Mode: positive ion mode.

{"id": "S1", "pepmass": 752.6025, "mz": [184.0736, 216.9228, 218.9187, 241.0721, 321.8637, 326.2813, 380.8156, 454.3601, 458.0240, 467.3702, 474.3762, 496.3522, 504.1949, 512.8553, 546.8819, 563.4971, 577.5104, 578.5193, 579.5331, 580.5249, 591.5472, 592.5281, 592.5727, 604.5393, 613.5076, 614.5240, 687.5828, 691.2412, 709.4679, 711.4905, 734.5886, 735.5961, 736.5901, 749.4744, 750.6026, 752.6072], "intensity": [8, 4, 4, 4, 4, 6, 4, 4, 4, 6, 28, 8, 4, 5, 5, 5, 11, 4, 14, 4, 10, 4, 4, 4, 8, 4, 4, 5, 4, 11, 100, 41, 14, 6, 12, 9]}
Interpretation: Tentative composition C44H82NO8+. Retention 730 s.
Assigned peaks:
  734.5886: C44H80NO7+
  592.5281: C37H70NO4+
  591.5472: C42H71O+
  579.5331: C37H71O4+
  474.3762: C26H52NO6+

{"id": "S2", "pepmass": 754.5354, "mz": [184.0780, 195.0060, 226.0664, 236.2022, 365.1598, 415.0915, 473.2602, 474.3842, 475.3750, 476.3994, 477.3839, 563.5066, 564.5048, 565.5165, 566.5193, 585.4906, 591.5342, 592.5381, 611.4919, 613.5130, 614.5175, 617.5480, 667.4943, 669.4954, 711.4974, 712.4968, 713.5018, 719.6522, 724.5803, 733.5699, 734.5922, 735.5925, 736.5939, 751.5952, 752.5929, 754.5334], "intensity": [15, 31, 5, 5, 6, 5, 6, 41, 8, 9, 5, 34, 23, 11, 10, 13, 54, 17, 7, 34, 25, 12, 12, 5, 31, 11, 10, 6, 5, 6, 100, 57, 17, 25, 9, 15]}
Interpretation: Tentative composition C40H78NNaO8P+. Retention 726 s.

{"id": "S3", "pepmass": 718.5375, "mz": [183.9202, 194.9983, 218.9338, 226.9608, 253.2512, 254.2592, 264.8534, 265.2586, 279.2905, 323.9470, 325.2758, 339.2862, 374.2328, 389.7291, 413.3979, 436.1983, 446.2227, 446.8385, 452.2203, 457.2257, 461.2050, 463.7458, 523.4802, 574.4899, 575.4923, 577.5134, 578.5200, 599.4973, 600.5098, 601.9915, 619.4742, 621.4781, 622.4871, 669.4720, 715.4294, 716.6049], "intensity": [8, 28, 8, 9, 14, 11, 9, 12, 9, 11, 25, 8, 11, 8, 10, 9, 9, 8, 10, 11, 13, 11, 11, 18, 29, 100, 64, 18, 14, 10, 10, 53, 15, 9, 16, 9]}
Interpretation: The ion is C39H77NO8P+. Retention 727 s.

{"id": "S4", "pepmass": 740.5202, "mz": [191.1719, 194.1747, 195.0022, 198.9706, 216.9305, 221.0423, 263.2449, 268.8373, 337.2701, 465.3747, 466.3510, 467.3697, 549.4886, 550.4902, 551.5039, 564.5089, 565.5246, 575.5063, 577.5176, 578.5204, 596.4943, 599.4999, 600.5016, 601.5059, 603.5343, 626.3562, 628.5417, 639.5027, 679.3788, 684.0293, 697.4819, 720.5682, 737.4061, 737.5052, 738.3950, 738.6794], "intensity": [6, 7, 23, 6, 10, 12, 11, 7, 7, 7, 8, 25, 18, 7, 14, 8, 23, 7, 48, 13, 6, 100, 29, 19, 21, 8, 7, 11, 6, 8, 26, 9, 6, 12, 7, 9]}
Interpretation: Tentatively the lipid PE 34:1 (C39H76NO8P, [M+Na]+). This ion alone may not settle the call. Retention 727 s.
Assigned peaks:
  599.4999: C37H68NaO4+
  551.5039: C35H67O4+
  549.4886: C35H65O4+
  467.3697: C26H52NaO5+
  337.2701: C19H38NaO3+
  195.0022: C3H9NaO6P+

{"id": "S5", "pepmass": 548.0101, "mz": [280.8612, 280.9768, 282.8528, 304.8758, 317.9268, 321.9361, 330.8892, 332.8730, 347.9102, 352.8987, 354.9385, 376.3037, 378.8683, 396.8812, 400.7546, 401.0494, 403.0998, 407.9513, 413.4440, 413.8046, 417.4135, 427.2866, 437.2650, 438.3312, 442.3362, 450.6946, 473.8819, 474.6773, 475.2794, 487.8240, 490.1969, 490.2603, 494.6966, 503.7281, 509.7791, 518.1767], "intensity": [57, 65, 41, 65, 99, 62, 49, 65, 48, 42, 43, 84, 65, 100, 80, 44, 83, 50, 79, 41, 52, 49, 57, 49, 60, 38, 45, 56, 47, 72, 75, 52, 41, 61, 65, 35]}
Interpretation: Likely inorganic or metal-containing ion. Retention 748 s.

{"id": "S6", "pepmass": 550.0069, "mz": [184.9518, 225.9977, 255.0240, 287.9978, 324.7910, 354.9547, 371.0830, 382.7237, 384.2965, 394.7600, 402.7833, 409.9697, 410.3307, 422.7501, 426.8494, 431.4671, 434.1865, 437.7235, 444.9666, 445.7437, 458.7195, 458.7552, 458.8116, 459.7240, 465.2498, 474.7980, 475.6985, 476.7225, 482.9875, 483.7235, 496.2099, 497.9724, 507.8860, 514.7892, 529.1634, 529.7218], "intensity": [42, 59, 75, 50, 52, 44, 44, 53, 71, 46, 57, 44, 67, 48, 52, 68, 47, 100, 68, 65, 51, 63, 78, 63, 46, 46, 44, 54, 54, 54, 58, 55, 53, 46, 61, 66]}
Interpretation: Likely inorganic or metal-containing ion. Retention 741 s.

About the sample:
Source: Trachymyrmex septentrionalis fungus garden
MS platform: maXis
Study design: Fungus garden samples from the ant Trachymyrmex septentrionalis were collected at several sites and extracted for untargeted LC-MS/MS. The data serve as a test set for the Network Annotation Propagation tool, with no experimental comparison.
Method: C18 reversed phase, ESI, maXis Q-TOF
Extract: dichloromethane/methanol
Material: fungus garden
Title: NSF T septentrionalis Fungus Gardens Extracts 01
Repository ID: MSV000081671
